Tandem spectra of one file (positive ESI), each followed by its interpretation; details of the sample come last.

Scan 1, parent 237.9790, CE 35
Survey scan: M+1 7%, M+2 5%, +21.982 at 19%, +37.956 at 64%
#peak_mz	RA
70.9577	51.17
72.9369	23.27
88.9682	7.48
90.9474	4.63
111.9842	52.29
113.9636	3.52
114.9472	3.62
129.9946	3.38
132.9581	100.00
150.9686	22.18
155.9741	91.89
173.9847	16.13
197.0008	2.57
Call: Reads as inorganic or metal-containing ion. Estimated probability 0.80. RT = 15.0 min

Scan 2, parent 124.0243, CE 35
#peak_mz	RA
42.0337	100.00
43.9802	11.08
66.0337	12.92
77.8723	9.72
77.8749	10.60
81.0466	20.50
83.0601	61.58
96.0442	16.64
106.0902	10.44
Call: No annotation. The spectrum may be mixed. RT = 15.0 min

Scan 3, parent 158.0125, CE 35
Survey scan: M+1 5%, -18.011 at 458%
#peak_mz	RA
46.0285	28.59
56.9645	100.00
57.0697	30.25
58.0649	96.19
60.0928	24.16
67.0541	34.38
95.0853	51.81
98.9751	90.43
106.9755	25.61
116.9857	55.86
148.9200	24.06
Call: Reads as inorganic or metal-containing ion. A better scan would help confirm this. Estimated probability 0.78. RT = 15.0 min

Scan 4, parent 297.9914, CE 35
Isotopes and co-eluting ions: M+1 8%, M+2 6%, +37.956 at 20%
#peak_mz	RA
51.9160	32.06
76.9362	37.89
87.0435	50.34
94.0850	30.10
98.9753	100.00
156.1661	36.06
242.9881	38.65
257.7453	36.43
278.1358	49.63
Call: Reads as inorganic or metal-containing ion. A better scan would help confirm this. Estimated probability 0.78. RT = 15.0 min

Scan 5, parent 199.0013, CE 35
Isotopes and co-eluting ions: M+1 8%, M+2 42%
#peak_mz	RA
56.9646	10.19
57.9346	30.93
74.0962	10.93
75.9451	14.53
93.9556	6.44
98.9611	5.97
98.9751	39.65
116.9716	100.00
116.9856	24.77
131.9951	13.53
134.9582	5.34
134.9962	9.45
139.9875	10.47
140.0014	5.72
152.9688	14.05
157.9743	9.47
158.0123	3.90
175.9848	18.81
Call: Reads as inorganic or metal-containing ion. Estimated probability 0.80. RT = 15.0 min

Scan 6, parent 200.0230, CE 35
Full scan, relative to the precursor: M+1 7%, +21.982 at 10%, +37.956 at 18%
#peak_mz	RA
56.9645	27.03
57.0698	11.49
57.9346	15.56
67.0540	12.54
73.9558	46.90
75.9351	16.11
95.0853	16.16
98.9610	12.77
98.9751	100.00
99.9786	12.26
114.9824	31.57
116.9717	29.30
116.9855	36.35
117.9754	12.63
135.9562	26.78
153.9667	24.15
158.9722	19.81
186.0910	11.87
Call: Reads as inorganic or metal-containing ion. Estimated probability 0.80. RT = 15.0 min

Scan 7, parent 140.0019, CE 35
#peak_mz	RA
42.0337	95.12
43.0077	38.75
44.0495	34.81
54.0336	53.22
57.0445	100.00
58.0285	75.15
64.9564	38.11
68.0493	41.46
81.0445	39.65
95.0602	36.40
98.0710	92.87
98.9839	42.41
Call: Reads as inorganic or metal-containing ion. A better scan would help confirm this. Estimated probability 0.78. RT = 15.0 min

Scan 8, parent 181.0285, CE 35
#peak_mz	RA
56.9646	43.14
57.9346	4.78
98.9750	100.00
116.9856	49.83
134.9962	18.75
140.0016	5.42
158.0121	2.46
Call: Reads as inorganic or metal-containing ion. Estimated probability 0.80. RT = 15.0 min

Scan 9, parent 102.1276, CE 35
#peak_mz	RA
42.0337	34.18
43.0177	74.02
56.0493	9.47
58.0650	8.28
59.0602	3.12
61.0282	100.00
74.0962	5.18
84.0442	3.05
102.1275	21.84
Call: The ion is C6H16N+. Some main peaks are unassigned, so the spectrum may be mixed. RT = 15.0 min

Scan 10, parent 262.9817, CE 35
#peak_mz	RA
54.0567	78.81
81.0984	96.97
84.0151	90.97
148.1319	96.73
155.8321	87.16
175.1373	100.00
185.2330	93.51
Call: Reads as inorganic or metal-containing ion. A better scan would help confirm this. Estimated probability 0.78. RT = 15.0 min

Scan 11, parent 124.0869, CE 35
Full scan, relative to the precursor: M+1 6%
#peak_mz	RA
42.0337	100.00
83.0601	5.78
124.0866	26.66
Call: Likely formula C6H9N3 ([M+H]+, ion C6H10N3+). Estimated probability 0.84. RT = 15.0 min.
Ranked candidates for C6H9N3 [M+H]+: 2,4,6-trimethyl-1,3,5-triazine, Cc1nc(C)nc(C)n1: 35% | other: 65%
Peaks: 42.0337 C2H4N+ (C4H6N2 lost) | 83.0601 C4H7N2+ (C2H3N lost) | 124.0866 C6H10N3+ (precursor)

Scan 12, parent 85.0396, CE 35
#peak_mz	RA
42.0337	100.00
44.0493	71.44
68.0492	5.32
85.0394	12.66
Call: Likely formula C3H4N2O ([M+H]+, ion C3H5N2O+). Estimated probability 0.86. The spectrum may be mixed. RT = 15.1 min.
Ranked candidates for C3H4N2O [M+H]+: 2-methyl-1,3,4-oxadiazole, Cc1nnco1: 10% | other: 90%
Peaks: 42.0337 C2H4N+ (HNCO lost) | 85.0394 C3H5N2O+ (precursor)

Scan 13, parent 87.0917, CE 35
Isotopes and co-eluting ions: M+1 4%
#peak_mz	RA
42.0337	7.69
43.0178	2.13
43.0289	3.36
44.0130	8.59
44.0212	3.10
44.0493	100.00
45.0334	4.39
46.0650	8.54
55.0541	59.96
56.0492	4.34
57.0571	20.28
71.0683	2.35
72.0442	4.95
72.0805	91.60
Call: The ion is C4H11N2+. RT = 15.1 min

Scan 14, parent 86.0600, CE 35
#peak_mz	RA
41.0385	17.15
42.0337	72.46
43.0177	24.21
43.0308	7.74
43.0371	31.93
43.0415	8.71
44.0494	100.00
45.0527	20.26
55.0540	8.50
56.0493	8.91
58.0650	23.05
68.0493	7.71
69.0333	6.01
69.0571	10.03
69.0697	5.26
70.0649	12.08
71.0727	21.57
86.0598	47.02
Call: Likely formula C4H7NO ([M+H]+, ion C4H8NO+). Estimated probability 0.82. The spectrum may be mixed. RT = 15.1 min.
Peaks: 41.0385 C3H5+ (CH3NO lost) | 42.0337 C2H4N+ (C2H4O lost) | 43.0177 C2H3O+ (C2H5N lost) | 44.0494 C2H6N+ (C2H2O lost) | 56.0493 C3H6N+ (CH2O lost) | 58.0650 C3H8N+ (CO lost) | 68.0493 C4H6N+ (H2O lost) | 69.0333 C4H5O+ (NH3 lost) | 86.0598 C4H8NO+ (precursor)

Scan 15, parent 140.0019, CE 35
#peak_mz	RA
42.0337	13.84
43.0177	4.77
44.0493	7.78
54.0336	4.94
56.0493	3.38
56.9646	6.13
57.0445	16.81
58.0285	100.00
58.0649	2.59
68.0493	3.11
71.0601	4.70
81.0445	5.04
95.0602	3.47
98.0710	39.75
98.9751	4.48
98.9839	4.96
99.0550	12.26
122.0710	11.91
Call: Reads as inorganic or metal-containing ion. A better scan would help confirm this. Estimated probability 0.78. The spectrum may be mixed. RT = 15.1 min

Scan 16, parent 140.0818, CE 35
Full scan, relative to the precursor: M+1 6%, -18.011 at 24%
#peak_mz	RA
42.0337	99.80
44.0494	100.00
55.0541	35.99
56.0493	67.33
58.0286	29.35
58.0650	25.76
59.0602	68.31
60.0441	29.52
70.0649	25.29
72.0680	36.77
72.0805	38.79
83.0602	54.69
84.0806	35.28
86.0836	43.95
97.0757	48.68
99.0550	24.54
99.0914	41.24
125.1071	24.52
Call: Best ion formula, uncertain: C6H10N3O+. Estimated probability 0.88. RT = 15.1 min.
Peaks: 42.0337 C2H4N+ (C4H6N2O lost) | 44.0494 C2H6N+ (C4H4N2O lost) | 55.0541 C4H7+ (C2H3N3O lost) | 56.0493 C3H6N+ (C3H4N2O lost) | 58.0286 C2H4NO+ (C4H6N2 lost) | 58.0650 C3H8N+ (C3H2N2O lost) | 59.0602 C2H7N2+ (C4H3NO lost) | 60.0441 C2H6NO+ (C4H4N2 lost) | 70.0649 C4H8N+ (C2H2N2O lost) | 72.0805 C4H10N+ (C2N2O lost) | 83.0602 C4H7N2+ (C2H3NO lost) | 84.0806 C5H10N+ (CN2O lost) | 97.0757 C5H9N2+ (HNCO lost) | 99.0550 C4H7N2O+ (C2H3N lost)

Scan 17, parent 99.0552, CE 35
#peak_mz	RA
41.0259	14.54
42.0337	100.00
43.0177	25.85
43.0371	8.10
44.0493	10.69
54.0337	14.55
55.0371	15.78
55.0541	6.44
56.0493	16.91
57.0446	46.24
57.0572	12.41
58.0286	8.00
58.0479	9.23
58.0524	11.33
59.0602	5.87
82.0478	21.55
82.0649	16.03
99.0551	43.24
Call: Likely formula C4H6N2O ([M+H]+, ion C4H7N2O+). Estimated probability 0.82. The spectrum may be mixed. RT = 15.1 min.
Peaks: 42.0337 C2H4N+ (C2H3NO lost) | 43.0177 C2H3O+ (C2H4N2 lost) | 44.0493 C2H6N+ (C2HNO lost) | 54.0337 C3H4N+ (CH3NO lost) | 56.0493 C3H6N+ (HNCO lost) | 57.0446 C2H5N2+ (C2H2O lost) | 58.0286 C2H4NO+ (C2H3N lost) | 99.0551 C4H7N2O+ (precursor)

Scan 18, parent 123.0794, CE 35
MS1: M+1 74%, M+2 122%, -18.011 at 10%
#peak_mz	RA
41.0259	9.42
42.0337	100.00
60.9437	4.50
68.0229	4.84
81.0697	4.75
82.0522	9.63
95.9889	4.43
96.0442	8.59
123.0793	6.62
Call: Unknown. RT = 15.1 min

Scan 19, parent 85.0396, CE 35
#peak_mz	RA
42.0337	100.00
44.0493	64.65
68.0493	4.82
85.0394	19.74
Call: Likely formula C3H4N2O ([M+H]+, ion C3H5N2O+). Estimated probability 0.86. The spectrum may be mixed. RT = 15.1 min.
Ranked candidates for C3H4N2O [M+H]+: 2-methyl-1,3,4-oxadiazole, Cc1nnco1: 10% | other: 90%
Peaks: 42.0337 C2H4N+ (HNCO lost) | 85.0394 C3H5N2O+ (precursor)

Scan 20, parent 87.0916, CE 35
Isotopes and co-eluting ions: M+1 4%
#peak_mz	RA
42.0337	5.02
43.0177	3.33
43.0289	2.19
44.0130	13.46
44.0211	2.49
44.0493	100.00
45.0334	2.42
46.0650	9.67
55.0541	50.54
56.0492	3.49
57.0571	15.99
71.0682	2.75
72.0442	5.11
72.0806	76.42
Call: The ion is C4H11N2+. RT = 15.2 min

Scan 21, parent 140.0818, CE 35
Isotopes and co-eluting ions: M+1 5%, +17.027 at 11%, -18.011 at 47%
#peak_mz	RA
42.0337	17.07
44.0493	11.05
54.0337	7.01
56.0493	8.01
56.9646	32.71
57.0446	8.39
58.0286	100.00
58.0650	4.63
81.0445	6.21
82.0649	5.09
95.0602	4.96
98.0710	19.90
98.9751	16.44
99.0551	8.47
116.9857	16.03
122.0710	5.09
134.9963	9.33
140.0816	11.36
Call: Likely formula C6H9N3O ([M+H]+, ion C6H10N3O+). Estimated probability 0.78. RT = 15.2 min.
Peaks: 42.0337 C2H4N+ (C4H6N2O lost) | 44.0493 C2H6N+ (C4H4N2O lost) | 54.0337 C3H4N+ (C3H6N2O lost) | 56.0493 C3H6N+ (C3H4N2O lost) | 57.0446 C2H5N2+ (C4H5NO lost) | 58.0286 C2H4NO+ (C4H6N2 lost) | 58.0650 C3H8N+ (C3H2N2O lost) | 81.0445 C4H5N2+ (C2H5NO lost) | 82.0649 C5H8N+ (CH2N2O lost) | 95.0602 C5H7N2+ (CH3NO lost) | 98.0710 C4H8N3+ (C2H2O lost) | 99.0551 C4H7N2O+ (C2H3N lost) | 122.0710 C6H8N3+ (H2O lost) | 140.0816 C6H10N3O+ (precursor)

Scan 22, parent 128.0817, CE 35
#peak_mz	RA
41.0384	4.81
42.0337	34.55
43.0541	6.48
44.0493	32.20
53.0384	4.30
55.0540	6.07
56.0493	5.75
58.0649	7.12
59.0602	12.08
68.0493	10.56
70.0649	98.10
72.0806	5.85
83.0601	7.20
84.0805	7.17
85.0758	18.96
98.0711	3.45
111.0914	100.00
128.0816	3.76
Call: Best ion formula, uncertain: C5H10N3O+. Estimated probability 0.80. The spectrum may be mixed. RT = 15.2 min.
Peaks: 41.0384 C3H5+ (C2H5N3O lost) | 42.0337 C2H4N+ (C3H6N2O lost) | 43.0541 C3H7+ (C2H3N3O lost) | 44.0493 C2H6N+ (C3H4N2O lost) | 53.0384 C4H5+ (CH5N3O lost) | 55.0540 C4H7+ (CH3N3O lost) | 56.0493 C3H6N+ (C2H4N2O lost) | 58.0649 C3H8N+ (C2H2N2O lost) | 59.0602 C2H7N2+ (C3H3NO lost) | 68.0493 C4H6N+ (CH4N2O lost) | 70.0649 C4H8N+ (CH2N2O lost) | 72.0806 C4H10N+ (CN2O lost) | 83.0601 C4H7N2+ (CH3NO lost) | 85.0758 C4H9N2+ (HNCO lost) | 128.0816 C5H10N3O+ (precursor)

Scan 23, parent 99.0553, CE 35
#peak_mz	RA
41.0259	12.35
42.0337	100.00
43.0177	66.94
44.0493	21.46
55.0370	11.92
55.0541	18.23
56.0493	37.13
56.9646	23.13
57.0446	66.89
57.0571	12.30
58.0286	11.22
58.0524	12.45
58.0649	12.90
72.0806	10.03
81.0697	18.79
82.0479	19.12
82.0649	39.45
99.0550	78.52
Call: Likely formula C4H6N2O ([M+H]+, ion C4H7N2O+). Estimated probability 0.89. The spectrum may be mixed. RT = 15.2 min.
Peaks: 42.0337 C2H4N+ (C2H3NO lost) | 43.0177 C2H3O+ (C2H4N2 lost) | 44.0493 C2H6N+ (C2HNO lost) | 56.0493 C3H6N+ (HNCO lost) | 57.0446 C2H5N2+ (C2H2O lost) | 58.0286 C2H4NO+ (C2H3N lost) | 99.0550 C4H7N2O+ (precursor)

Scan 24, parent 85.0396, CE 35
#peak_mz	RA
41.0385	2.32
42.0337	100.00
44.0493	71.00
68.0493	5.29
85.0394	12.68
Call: Likely formula C3H4N2O ([M+H]+, ion C3H5N2O+). Estimated probability 0.86. The spectrum may be mixed. RT = 15.2 min.
Ranked candidates for C3H4N2O [M+H]+: 2-methyl-1,3,4-oxadiazole, Cc1nnco1: 10% | other: 90%
Peaks: 42.0337 C2H4N+ (HNCO lost) | 85.0394 C3H5N2O+ (precursor)

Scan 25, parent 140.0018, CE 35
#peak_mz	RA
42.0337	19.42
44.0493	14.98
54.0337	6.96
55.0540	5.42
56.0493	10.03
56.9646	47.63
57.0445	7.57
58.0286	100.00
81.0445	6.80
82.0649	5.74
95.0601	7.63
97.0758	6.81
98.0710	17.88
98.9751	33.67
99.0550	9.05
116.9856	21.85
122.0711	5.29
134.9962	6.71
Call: Reads as inorganic or metal-containing ion. A better scan would help confirm this. Estimated probability 0.78. The spectrum may be mixed. RT = 15.2 min

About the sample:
Organism or sample type: Homo sapiens
MS platform: Thermo Orbitrap Fusion Lumos Tribrid
Sample metadata: health: leukemia, short-term responder to CD19 CAR T therapy; treatment: rapamycin (mTOR inhibitor); material: CAR-T cells; method: HILIC positive mode
Data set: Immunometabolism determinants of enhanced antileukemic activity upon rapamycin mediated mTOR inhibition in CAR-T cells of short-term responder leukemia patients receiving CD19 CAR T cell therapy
